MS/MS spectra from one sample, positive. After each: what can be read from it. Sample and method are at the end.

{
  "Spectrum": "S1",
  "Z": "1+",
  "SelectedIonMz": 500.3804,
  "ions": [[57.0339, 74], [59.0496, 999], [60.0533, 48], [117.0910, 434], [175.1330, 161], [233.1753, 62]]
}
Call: [M+NH4]+ of C24H50O9, probably PPG (8), CC(O)COC(C)COC(C)COC(C)COC(C)COC(C)COC(C)COC(C)CO. Class: Organooxygen compounds. Retention time: 2.7 min.
Annotated peaks: 57.0339 C3H5O+; 59.0496 C3H7O+; 117.0910 C6H13O2+; 175.1330 C9H19O3+; 233.1753 C12H25O4+
Ranked candidates for C24H50O9 [M+NH4]+: PPG (8), CC(O)COC(C)COC(C)COC(C)COC(C)COC(C)COC(C)COC(C)CO, p=72%; CC(O)COC(C)COC(C)COC(C)COCC(C)OCC(C)OCC(C)OCC(C)O, p=6%; other, p=22%

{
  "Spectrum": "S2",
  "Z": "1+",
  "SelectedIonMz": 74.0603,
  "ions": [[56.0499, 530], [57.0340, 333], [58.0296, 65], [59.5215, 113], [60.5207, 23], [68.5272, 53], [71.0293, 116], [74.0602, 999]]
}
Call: Ion C3H8NO+, likely [M+H]+ of C3H7NO; structure open. Retention time: 2.6 min.
Annotated peaks: 56.0499 C3H6N+; 57.0340 C3H5O+; 58.0296 C2H4NO+; 74.0602 C3H8NO+ precursor
Ranked candidates for C3H7NO [M+H]+: Aminoacetone, CC(=O)CN, p=42%; Acetone oxime, CC(C)=NO, p=6%; N-Methylacetamide, CNC(C)=O, p=3%; 3-Aminopropanal, NCCC=O, p=3%; other, p=46%

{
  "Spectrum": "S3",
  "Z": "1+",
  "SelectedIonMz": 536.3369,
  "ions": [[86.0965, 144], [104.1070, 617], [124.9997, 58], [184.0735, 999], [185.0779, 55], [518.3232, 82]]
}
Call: Tentatively the lipid LPC 18:2;O (C26H50NO8P, [M+H]+). Retention time: 2.7 min.
Annotated peaks: 86.0965 C5H12N+; 104.1070 C5H14NO+; 124.9997 C2H6O4P+; 184.0735 C5H15NO4P+; 518.3232 C26H49NO7P+

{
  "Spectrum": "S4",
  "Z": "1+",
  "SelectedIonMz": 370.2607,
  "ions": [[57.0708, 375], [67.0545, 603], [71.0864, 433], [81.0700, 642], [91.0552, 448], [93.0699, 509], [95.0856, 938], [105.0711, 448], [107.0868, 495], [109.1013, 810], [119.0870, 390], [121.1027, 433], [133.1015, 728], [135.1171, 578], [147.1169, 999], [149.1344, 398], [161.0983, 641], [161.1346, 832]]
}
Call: Ion C20H36NO5+, likely [M+NH4]+ of C20H32O5; structure open. Retention time: 2.6 min.
Annotated peaks: 57.0708 C4H9+; 67.0545 C5H7+; 71.0864 C5H11+; 81.0700 C6H9+; 91.0552 C7H7+; 93.0699 C7H9+; 95.0856 C7H11+; 105.0711 C8H9+; 107.0868 C8H11+; 109.1013 C8H13+; 133.1015 C10H13+; 135.1171 C10H15+; 147.1169 C11H15+
Ranked candidates for C20H32O5 [M+NH4]+: Prostaglandin H2, CCCCCC(O)C=CC1C2CC(OO2)C1CC=CCCCC(=O)O, p=31%; 14-deoxy-17-hydroxyandrographolide, CC1(CO)C(O)CCC2(C)C(CCC3=CCOC3=O)C(CO)CCC12, p=8%; CC1CCC2C(C)(CO)C(O)CCC2(C)C12CCC1(COC(=O)C1)O2, p=4%; other, p=57%

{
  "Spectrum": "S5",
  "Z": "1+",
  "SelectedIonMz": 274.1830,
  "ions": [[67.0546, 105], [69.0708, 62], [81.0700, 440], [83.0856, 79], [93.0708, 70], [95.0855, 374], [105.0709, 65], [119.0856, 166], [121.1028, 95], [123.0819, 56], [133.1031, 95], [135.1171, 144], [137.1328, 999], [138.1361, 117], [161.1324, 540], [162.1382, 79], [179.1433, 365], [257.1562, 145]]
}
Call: Ion formula probably C14H28NO2S+. Retention time: 2.6 min.
Annotated peaks: 67.0546 C5H7+; 69.0708 C5H9+; 81.0700 C6H9+; 83.0856 C6H11+; 93.0708 C7H9+; 95.0855 C7H11+; 105.0709 C8H9+; 119.0856 C9H11+; 135.1171 C10H15+; 137.1328 C10H17+; 161.1324 C12H17+; 179.1433 C12H19O+; 257.1562 C14H25O2S+

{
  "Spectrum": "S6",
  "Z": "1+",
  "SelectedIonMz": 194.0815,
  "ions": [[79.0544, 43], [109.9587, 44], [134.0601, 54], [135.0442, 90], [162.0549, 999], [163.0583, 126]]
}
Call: Ion C10H12NO3+, likely [M+H]+ of C10H11NO3; structure open. Retention time: 2.6 min.
Annotated peaks: 79.0544 C6H7+; 134.0601 C8H8NO+; 135.0442 C8H7O2+; 162.0549 C9H8NO2+

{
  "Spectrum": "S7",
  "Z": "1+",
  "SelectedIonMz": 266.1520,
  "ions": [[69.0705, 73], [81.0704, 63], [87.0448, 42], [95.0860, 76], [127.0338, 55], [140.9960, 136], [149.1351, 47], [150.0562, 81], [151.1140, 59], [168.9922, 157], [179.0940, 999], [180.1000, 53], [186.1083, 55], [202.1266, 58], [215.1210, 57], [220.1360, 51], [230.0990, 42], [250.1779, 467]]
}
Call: Fragments with one fitting formula: 95.0860 C7H11+, 81.0704 C6H9+, 69.0705 C5H9+. Retention time: 2.7 min.

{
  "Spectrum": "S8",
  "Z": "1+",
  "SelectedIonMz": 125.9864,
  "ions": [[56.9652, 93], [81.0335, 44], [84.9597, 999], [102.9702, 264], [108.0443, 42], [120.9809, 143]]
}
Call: Probably not a sample metabolite as such: calcium adduct ion, CaC3H4NO2+. Retention time: 2.7 min.

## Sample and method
Species: Mus musculus
MS platform: Q-Exactive
Study design: Blood from the portal vein of male LDLR knockout mice on a high-fat diet was profiled by untargeted LC-MS. Mice were exposed to either air or intermittent hypoxia (IHH) for 4, 6 or 8 weeks.
Preparation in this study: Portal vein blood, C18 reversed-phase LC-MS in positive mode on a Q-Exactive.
Latitude and longitude as deposited: 32.84 N, 117.26 W
Method: C18 reversed-phase, positive mode, Q-Exactive
Genotype: LDLR knockout
Medium: high-fat diet
Treatment: intermittent hypoxia (IHH)
Time: 4 weeks
Material: portal vein blood
Project: Mouse Blood Metabolites
Keywords: Mouse, Blood
